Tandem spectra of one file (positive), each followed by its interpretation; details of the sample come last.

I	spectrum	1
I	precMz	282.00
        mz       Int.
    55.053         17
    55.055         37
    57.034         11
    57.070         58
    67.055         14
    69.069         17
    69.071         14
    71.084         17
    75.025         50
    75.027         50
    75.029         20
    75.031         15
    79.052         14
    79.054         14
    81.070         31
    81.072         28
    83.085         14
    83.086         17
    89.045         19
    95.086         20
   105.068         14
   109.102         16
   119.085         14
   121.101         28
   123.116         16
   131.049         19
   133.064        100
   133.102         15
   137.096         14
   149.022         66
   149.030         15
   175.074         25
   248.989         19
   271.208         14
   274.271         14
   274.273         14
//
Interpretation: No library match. No formula scored well. Fragments with one fitting formula: 81.070 C6H9+, 79.054 C6H7+, 57.070 C4H9+. Eluted at 961 s.

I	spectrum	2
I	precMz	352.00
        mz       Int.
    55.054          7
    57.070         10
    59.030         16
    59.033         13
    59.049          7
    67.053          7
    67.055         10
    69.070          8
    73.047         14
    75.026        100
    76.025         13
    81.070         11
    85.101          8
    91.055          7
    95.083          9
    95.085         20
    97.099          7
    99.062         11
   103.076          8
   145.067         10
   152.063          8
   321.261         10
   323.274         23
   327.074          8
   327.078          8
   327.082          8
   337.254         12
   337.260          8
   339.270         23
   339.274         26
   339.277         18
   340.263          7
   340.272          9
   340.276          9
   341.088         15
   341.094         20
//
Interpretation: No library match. No formula scored well. Fragments with one fitting formula: 85.101 C6H13+, 81.070 C6H9+, 69.070 C5H9+, 59.049 C3H7O+, 57.070 C4H9+, 55.054 C4H7+. Eluted at 961 s.

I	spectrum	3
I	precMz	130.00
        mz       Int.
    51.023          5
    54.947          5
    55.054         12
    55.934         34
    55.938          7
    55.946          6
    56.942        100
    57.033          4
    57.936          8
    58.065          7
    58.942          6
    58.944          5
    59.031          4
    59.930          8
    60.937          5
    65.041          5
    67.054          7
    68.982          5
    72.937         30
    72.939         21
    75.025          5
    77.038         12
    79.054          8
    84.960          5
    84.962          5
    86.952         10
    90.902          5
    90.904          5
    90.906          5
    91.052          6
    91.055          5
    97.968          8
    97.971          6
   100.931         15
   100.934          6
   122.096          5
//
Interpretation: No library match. No formula scored well. Eluted at 961 s.

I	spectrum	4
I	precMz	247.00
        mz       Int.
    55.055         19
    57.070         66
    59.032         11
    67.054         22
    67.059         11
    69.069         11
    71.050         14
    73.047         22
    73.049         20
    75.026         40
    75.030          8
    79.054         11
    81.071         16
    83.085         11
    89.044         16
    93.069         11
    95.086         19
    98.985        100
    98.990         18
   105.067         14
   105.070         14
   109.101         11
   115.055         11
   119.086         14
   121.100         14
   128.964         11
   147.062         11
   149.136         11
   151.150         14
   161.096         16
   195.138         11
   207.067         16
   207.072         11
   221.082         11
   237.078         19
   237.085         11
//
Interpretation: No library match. No formula scored well. Fragments with one fitting formula: 79.054 C6H7+. Eluted at 961 s.

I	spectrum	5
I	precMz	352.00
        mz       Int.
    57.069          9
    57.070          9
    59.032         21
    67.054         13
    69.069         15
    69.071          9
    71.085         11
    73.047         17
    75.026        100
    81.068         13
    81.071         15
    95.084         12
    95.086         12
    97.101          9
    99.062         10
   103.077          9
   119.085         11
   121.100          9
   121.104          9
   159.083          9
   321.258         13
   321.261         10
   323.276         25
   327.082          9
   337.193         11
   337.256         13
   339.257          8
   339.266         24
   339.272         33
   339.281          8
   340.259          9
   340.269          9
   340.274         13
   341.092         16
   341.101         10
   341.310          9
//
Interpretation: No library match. No formula scored well. Fragments with one fitting formula: 95.086 C7H11+, 57.070 C4H9+. Eluted at 961 s.

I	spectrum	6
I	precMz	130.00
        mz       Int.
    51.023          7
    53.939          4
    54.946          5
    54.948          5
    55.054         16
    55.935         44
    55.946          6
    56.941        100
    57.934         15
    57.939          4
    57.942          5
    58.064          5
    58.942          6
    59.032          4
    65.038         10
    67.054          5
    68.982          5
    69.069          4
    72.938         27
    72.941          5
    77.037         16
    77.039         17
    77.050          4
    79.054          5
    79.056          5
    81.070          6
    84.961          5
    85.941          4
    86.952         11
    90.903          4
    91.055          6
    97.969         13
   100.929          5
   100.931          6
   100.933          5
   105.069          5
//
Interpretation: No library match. No formula scored well. Eluted at 962 s.

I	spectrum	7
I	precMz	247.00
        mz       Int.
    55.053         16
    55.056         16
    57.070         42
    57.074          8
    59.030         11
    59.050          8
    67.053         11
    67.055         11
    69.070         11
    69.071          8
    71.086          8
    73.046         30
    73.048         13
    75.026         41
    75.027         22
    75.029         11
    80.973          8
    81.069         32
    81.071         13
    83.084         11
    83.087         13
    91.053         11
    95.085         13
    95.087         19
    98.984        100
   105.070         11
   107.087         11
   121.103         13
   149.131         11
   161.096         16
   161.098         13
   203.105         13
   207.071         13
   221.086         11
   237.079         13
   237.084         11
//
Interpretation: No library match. No formula scored well. Eluted at 962 s.

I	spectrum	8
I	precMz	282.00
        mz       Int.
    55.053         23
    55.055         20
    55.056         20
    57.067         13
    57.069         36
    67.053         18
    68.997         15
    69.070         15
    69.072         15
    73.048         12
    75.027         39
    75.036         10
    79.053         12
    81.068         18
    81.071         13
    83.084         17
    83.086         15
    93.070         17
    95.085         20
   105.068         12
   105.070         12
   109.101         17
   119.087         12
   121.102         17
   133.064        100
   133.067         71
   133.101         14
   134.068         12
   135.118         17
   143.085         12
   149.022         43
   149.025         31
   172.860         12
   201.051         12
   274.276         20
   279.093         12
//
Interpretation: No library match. No formula scored well. Fragments with one fitting formula: 55.055 C4H7+. Eluted at 962 s.

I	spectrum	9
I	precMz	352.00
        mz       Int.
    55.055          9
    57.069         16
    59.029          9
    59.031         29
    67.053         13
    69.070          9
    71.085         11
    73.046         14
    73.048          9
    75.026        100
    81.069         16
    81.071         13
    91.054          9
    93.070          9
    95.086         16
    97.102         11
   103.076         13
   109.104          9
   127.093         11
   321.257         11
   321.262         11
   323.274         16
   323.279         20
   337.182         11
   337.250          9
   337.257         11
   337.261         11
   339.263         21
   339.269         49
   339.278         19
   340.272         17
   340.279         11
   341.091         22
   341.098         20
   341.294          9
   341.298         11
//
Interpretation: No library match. No formula scored well. Fragments with one fitting formula: 103.076 C5H11O2+, 95.086 C7H11+, 93.070 C7H9+, 69.070 C5H9+, 55.055 C4H7+. Eluted at 962 s.

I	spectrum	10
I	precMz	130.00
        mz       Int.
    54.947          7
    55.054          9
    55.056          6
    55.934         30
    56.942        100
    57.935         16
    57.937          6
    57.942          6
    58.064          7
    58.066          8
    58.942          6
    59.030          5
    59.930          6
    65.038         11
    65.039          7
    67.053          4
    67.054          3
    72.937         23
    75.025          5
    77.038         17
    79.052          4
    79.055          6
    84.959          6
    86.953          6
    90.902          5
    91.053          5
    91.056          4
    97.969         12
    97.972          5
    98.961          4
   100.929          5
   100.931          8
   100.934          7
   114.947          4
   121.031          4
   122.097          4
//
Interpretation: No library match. No formula scored well. Eluted at 962 s.

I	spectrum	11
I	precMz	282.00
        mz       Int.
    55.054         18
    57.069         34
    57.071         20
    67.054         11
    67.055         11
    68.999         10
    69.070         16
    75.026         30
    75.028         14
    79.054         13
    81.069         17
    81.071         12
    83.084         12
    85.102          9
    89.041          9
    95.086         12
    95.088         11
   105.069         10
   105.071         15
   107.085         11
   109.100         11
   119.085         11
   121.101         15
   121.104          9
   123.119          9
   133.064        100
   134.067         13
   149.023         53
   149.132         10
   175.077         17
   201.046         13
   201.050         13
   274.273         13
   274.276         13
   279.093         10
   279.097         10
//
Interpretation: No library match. No formula scored well. Fragments with one fitting formula: 79.054 C6H7+, 69.070 C5H9+, 57.069 C4H9+, 55.054 C4H7+. Eluted at 962 s.

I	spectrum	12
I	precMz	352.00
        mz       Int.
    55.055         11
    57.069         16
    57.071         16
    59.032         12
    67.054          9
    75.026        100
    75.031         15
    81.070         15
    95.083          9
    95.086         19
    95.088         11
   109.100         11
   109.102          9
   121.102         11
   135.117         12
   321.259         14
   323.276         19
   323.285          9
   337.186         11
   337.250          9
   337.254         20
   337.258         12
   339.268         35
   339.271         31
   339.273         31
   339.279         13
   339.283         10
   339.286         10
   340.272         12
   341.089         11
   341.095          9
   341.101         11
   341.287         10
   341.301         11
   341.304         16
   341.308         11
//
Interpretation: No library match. No formula scored well. Fragments with one fitting formula: 135.117 C10H15+, 95.086 C7H11+, 81.070 C6H9+, 57.069 C4H9+. Eluted at 962 s.

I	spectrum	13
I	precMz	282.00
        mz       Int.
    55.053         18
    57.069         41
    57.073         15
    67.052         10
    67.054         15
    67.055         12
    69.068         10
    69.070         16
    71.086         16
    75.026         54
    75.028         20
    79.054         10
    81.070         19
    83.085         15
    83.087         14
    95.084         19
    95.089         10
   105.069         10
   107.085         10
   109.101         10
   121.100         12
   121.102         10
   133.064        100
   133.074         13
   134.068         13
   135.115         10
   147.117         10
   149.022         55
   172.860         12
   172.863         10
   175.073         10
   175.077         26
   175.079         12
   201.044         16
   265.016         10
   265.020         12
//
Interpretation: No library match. No formula scored well. Fragments with one fitting formula: 81.070 C6H9+, 79.054 C6H7+, 71.086 C5H11+, 69.070 C5H9+, 57.069 C4H9+. Eluted at 963 s.

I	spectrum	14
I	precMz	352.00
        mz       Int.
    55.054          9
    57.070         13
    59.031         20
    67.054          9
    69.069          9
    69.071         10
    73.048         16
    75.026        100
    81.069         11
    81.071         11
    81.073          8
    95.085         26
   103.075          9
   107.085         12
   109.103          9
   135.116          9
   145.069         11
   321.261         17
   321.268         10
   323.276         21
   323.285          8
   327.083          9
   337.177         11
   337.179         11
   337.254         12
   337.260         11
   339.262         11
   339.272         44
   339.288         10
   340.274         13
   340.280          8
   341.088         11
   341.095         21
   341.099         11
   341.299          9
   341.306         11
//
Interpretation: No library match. No formula scored well. Fragments with one fitting formula: 107.085 C8H11+, 57.070 C4H9+, 55.054 C4H7+. Eluted at 963 s.

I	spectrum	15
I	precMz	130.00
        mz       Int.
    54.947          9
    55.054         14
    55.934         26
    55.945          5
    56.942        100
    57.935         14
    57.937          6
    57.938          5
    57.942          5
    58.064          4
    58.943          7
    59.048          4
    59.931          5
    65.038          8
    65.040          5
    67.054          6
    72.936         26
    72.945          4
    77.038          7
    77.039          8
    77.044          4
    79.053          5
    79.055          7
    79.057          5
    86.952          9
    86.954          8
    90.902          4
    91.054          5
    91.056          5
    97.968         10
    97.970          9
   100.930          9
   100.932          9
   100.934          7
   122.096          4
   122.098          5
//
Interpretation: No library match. No formula scored well. Eluted at 963 s.

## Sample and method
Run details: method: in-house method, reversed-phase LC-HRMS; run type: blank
Tags: Network
